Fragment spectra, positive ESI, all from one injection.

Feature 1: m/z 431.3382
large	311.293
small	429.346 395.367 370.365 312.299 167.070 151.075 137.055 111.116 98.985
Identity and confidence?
Fragments with one fitting formula: 151.075 C9H11O2+. Ranked ion formulas (unconfirmed): C24H47O6+ (39% of fragment height). Observed at 6.8 min.

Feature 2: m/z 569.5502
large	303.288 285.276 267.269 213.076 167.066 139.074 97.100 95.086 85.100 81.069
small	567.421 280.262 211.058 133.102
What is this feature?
Ion formula probably C36H73O4+. Observed at 7.3 min.

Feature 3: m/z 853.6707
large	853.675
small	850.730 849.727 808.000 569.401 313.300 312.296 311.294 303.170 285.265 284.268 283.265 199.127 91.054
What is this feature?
Fragments with one fitting formula: 91.054 C7H7+. Often a marker: 91.054 (benzyl or tropylium); isomers are possible. Observed at 7.1 min.

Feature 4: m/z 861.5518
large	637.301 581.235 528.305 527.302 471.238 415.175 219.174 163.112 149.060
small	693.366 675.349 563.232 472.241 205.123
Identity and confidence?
Fragments with one fitting formula: 163.112 C11H15O+. Observed at 7.6 min.

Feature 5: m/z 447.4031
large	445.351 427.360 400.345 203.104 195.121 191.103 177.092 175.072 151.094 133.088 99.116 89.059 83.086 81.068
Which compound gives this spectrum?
Fragments with one fitting formula: 89.059 C4H9O2+. Often a marker: 89.059 (polyethylene glycol unit); isomers are possible. Observed at 7.2 min.

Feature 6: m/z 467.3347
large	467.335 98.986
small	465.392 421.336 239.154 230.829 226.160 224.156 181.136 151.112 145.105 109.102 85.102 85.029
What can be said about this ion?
Fragments with one fitting formula: 109.102 C8H13+, 85.029 C4H5O2+. Observed at 7.4 min.

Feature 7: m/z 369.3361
large	367.299 137.133 [C10H17+] 123.114 111.117 [C8H15+] 109.100 97.101 [C7H13+] 95.086 [C7H11+] 83.086 [C6H11+] 81.070 [C6H9+]
small	309.320 291.307 139.150 96.088 82.073
Annotation?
Likely formula C23H44O3 ([M+H]+, ion C23H45O3+). This scan alone may not settle the call. Observed at 6.9 min.

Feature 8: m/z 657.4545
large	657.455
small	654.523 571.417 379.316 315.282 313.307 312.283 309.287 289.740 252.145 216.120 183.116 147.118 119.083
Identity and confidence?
Ion formula probably C34H66NaO10+. Another ion of the same compound would help confirm this. Observed at 6.9 min.

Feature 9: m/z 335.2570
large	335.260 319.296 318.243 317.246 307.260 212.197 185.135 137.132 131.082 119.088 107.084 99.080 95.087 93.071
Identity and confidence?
Losses from the precursor: H2O to 317.246. Fragments with one fitting formula: 137.132 C10H17+, 99.080 C6H11O+. Observed at 6.8 min.

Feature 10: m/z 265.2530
large	265.253 [C18H33O+ (precursor)] 247.243 [C18H31+ (loss of H2O)] 149.132 [C11H17+ (loss of C7H16O)] 97.099 95.085 [C7H11+ (loss of C11H22O)] 93.069 [C7H9+ (loss of C11H24O)]
small	165.166 137.133 [C10H17+ (loss of C8H16O)] 121.107 111.080 [C7H11O+ (loss of C11H22)] 109.099 107.085 [C8H11+ (loss of C10H22O)] 98.106 81.069 [C6H9+ (loss of C12H24O)]
Best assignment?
Likely formula C18H32O ([M+H]+, ion C18H33O+). This scan alone may not settle the call. Observed at 6.7 min.

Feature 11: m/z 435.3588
large	98.984 [H4O4P+]
small	149.025 116.994
Identity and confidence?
[M+H]+ of C24H51O4P; best candidate, uncertain: Tris(2-ethylhexyl)phosphate, CCCCC(CC)COP(=O)(OCC(CC)CCCC)OCC(CC)CCCC. Observed at 7.3 min.
Candidates for C24H51O4P [M+H]+, with the chance of each: Tris(2-ethylhexyl)phosphate, CCCCC(CC)COP(=O)(OCC(CC)CCCC)OCC(CC)CCCC, p=58%; didodecyl hydrogen phosphate, CCCCCCCCCCCCOP(=O)(O)OCCCCCCCCCCCC, p=4%; none of these, p=38%

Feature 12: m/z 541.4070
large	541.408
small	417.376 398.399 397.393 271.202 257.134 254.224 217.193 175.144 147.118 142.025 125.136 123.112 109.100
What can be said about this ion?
Fragments with one fitting formula: 109.100 C8H13+. Observed at 7.2 min.

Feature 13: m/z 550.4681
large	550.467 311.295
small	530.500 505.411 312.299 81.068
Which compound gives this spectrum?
Ion formula C30H64NO7+; adduct and structure open. Some main peaks are unassigned, so the spectrum may be mixed. Observed at 6.7 min.

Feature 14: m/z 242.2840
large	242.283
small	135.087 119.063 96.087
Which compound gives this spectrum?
Ion formula C16H36N+; adduct and structure open. Observed at 6.8 min.

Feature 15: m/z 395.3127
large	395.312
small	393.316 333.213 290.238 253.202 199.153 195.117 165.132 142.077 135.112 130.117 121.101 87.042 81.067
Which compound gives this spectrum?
Ion formula C22H44NaO4+; adduct and structure open. Another ion of the same compound would help confirm this. Observed at 7.0 min.

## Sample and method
Sample origin: Homo sapiens
Mass spectrometer: maXis
Study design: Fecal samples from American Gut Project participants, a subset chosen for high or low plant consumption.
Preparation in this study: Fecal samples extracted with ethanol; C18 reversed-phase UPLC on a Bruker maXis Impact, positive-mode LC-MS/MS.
Extract: ethanol
Method: C18 RP-UPLC, Bruker maXis Impact, positive mode
Material: feces
Study: AGP high/low plant consumption subset
